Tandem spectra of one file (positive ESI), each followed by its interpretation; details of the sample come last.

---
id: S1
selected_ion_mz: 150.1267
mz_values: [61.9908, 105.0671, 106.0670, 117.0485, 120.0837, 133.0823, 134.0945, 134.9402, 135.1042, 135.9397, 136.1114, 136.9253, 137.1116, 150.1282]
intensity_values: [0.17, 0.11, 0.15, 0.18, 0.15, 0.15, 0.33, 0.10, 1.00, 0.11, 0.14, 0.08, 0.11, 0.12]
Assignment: Best ion formula, uncertain: C10H16N+. RT 1.0 min.
Peak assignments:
150.1282 precursor
136.1114 C9H14N+
134.0945 C9H12N+

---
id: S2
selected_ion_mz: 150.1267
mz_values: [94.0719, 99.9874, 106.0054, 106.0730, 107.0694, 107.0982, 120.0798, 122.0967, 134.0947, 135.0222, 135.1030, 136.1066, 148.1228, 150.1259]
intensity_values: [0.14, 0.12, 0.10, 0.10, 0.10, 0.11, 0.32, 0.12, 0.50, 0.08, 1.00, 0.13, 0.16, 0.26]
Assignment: The ion is C10H16N+. A better scan would help confirm this. RT 1.1 min.
Peak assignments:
134.0947 C9H12N+
122.0967 C8H12N+
120.0798 C8H10N+

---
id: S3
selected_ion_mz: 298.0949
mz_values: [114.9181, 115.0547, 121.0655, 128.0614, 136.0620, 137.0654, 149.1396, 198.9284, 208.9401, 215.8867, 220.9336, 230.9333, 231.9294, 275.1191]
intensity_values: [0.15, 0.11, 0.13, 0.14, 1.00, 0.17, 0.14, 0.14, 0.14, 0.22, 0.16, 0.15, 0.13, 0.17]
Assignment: Best ion formula, uncertain: C11H16N5O3S+. A better scan would help confirm this. Much of the strong signal is not assigned to this ion. RT 2.4 min.

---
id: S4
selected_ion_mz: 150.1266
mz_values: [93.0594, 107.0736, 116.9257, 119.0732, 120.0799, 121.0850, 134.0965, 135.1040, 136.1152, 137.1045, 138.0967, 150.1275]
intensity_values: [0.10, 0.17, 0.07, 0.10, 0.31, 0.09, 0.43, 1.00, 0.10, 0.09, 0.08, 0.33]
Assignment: Best ion formula, uncertain: C10H16N+. A better scan would help confirm this. RT 2.7 min.
Peak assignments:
150.1275 precursor
134.0965 C9H12N+
120.0799 C8H10N+

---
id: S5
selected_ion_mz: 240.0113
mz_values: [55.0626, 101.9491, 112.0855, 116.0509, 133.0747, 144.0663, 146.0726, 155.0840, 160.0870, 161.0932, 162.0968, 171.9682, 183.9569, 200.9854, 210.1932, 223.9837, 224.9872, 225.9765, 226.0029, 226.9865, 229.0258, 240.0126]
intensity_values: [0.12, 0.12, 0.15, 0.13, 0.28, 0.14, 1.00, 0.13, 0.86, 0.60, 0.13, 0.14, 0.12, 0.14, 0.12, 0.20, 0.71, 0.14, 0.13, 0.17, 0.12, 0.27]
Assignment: Best ion formula, uncertain: C9H11BrN3+. RT 3.5 min.
Peak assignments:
240.0126 precursor
223.9837 C8H7BrN3+
160.0870 C9H10N3+
146.0726 C8H8N3+
133.0747 C8H9N2+
116.0509 C8H6N+
112.0855 C5H10N3+

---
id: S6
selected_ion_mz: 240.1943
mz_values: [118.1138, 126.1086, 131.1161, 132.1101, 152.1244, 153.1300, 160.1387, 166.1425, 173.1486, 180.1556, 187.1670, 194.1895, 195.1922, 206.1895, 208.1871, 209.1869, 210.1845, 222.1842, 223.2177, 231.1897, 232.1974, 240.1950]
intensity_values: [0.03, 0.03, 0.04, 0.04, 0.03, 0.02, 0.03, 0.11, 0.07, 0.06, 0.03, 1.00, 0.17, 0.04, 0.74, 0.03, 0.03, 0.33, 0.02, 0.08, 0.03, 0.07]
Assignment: Best ion formula, uncertain: C14H26NO2+. RT 4.1 min.
Peak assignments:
240.1950 precursor
222.1842 C14H24NO+
194.1895 C13H24N+

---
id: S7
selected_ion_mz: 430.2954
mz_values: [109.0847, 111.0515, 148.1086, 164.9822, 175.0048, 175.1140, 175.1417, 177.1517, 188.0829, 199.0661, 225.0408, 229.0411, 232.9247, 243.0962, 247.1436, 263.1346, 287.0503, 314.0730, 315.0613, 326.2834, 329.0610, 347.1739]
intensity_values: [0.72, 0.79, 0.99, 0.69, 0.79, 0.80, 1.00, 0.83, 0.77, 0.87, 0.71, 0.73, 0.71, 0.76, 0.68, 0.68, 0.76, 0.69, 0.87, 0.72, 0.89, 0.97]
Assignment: Best ion formula, uncertain: C26H40NO4+. Another ion of the same compound would help confirm this. Much of the strong signal is not assigned to this ion. RT 4.7 min.

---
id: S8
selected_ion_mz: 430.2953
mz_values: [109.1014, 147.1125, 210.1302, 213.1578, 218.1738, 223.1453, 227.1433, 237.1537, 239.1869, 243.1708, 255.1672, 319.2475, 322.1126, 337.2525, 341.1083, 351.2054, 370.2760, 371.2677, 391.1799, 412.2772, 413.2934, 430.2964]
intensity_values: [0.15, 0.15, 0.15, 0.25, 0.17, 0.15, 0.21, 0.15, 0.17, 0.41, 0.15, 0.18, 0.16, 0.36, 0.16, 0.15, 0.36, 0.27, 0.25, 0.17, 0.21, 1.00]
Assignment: Best ion formula, uncertain: C26H40NO4+. Another ion of the same compound would help confirm this. Much of the strong signal is not assigned to this ion. RT 4.7 min.

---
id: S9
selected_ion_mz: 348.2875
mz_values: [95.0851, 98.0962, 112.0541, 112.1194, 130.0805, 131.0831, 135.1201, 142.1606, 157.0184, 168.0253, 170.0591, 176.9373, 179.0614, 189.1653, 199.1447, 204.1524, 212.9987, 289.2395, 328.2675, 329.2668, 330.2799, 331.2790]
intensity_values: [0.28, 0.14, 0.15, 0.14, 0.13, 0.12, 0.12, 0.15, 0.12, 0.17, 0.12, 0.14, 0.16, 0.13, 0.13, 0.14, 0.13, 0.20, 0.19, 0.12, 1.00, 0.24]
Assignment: Best ion formula, uncertain: C22H38NO2+. Much of the strong signal is not assigned to this ion. RT 5.0 min.

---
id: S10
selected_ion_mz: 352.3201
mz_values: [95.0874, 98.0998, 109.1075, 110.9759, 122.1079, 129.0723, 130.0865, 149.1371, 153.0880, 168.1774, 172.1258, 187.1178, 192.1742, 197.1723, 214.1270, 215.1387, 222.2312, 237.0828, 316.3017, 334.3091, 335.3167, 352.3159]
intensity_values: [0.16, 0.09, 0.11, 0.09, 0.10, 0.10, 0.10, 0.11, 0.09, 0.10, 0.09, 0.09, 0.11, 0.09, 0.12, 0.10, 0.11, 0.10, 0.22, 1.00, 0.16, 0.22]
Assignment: Best ion formula, uncertain: C22H42NO2+. RT 5.1 min.
Peak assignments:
352.3159 precursor
334.3091 C22H40NO+
316.3017 C22H38N+
192.1742 C13H22N+
130.0865 C6H12NO2+

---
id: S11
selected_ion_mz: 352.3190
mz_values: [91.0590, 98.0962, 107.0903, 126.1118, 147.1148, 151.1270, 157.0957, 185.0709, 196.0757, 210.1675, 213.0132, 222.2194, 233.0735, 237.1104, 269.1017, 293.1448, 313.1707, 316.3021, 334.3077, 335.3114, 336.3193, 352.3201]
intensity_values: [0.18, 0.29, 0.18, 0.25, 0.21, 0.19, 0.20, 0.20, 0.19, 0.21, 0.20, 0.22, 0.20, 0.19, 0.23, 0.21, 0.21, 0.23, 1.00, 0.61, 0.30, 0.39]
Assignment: Best ion formula, uncertain: C22H42NO2+. Much of the strong signal is not assigned to this ion. RT 5.1 min.

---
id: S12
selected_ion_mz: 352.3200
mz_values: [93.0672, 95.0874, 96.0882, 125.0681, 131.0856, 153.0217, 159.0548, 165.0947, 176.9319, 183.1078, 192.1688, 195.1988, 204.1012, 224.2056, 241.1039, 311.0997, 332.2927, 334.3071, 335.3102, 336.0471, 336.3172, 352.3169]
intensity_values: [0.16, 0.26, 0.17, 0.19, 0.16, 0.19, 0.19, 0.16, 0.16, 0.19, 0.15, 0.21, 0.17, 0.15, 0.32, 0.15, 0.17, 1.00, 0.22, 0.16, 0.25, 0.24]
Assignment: Best ion formula, uncertain: C22H42NO2+. A better scan would help confirm this. Much of the strong signal is not assigned to this ion. RT 5.1 min.

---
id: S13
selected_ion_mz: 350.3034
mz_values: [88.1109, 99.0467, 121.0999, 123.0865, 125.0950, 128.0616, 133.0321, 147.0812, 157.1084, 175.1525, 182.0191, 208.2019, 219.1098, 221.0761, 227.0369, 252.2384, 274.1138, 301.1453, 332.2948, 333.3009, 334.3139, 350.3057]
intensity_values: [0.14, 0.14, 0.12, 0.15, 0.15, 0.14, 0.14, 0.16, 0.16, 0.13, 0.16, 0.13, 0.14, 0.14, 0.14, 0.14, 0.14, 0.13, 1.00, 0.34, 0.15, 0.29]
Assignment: Best ion formula, uncertain: C22H40NO2+. Much of the strong signal is not assigned to this ion. RT 5.2 min.

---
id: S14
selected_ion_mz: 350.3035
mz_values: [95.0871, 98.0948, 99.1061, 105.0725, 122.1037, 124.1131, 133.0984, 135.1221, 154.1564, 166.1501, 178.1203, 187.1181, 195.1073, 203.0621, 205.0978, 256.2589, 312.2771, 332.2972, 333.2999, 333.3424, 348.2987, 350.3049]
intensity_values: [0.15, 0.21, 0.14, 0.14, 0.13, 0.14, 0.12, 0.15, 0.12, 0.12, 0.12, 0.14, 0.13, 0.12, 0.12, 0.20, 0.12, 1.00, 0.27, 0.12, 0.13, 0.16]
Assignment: Best ion formula, uncertain: C22H40NO2+. RT 5.2 min.

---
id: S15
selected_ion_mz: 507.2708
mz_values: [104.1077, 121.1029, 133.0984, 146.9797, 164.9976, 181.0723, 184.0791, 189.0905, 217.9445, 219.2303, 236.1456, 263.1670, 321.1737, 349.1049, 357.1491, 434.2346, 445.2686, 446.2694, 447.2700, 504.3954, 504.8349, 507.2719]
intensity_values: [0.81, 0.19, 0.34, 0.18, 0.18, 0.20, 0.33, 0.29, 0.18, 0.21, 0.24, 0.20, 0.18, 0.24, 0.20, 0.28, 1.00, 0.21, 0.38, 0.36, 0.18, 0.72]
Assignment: Best ion formula, uncertain: C22H45NaO9P+. A better scan would help confirm this. RT 6.4 min.

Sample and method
Source given for the study: Scleractinia
Mass spectrometer: maXis
Preparation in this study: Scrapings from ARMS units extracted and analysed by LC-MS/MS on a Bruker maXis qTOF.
Study design: Scrapings from autonomous reef monitoring structures (ARMS) deployed around Papua New Guinea along a known pH gradient were profiled by LC-MS. The study aims to relate the metabolomes of the reef communities to the pH gradient.
This injection: method: maXis qTOF LC-MS; setting: coral reef with pH gradient, Papua New Guinea; material: ARMS unit scrapings
Data set: Papua New Guinea pH gradient ARMS
MassIVE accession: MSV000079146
